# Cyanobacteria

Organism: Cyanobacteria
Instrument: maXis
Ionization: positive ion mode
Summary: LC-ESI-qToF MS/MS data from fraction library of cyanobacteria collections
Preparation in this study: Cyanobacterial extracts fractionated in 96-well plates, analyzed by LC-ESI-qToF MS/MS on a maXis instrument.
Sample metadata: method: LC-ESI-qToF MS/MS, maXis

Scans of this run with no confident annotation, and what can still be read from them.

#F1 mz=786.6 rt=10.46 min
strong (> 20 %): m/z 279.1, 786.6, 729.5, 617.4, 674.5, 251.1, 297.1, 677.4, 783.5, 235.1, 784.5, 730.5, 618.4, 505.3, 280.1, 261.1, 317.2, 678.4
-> Tentative composition C44H85NO8P+. A better scan would help confirm this.

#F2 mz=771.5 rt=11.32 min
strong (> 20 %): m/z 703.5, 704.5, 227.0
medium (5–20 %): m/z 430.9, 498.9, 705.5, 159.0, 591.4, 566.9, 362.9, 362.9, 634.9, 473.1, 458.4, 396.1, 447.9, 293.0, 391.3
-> Tentative composition C40H77NaO10P+. Another ion of the same compound would help confirm this.

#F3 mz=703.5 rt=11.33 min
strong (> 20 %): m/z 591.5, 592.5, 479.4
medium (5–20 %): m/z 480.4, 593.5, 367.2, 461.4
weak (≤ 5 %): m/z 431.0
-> Likely formula C39H75O8P ([M+H]+, ion C39H76O8P+).
Chance of each structure for C39H75O8P [M+H]+: CCCCCCCCCC=CCCCCCCCC(=O)OC(COC(=O)CCCCCCCCCCCCCCC)COP(=O)(O)OC 0.17; CCCCCCCCC=CCCCCCCCCCCCC(=O)OC(COC(=O)CCCCCCCCCCCC)COP(=O)(O)OC 0.09; CCCCCCCCCC=CCCCCCCCCCC(=O)OC(COC(=O)CCCCCCCCCCCCC)COP(=O)(O)OC 0.08; CCCCCCCCC=CCCCCCCCCCC(=O)OC(COC(=O)CCCCCCCCCCCCCC)COP(=O)(O)OC 0.08; CCCCC=CCCCCCCCC(=O)OC(COC(=O)CCCCCCCCCCCCCCCCCCCC)COP(=O)(O)OC 0.05; none of these 0.53

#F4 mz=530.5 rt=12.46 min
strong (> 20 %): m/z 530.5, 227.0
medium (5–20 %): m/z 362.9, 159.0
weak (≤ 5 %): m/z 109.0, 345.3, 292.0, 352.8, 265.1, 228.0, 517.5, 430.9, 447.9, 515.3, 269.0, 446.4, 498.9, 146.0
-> Likely inorganic or metal-containing ion. A better scan would help confirm this.
